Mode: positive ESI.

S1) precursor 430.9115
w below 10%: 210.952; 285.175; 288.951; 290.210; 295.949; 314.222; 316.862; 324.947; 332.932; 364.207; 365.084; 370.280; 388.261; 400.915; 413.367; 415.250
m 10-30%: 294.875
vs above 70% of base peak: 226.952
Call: Tentative formulas, best first: C16H10BrCl2O5+ 0.14. Eluted at 2.2 min.

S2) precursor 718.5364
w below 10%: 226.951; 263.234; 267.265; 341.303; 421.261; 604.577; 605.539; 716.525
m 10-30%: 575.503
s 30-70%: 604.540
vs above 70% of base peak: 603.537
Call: Tentative composition C39H75NO8P+. The selected precursor is its M+2 isotope peak. Eluted at 2.2 min.

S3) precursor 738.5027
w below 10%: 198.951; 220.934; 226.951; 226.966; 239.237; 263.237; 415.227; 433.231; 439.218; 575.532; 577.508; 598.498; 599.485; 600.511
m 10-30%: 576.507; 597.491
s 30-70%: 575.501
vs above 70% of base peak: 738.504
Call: Likely the lipid PE 34:2 (C39H74NO8P, [M+Na]+). This ion alone may not settle the call. Eluted at 2.4 min.
Annotated peaks: 738.504 = C39H74NNaO8P+ precursor; 239.237 = C16H31O+
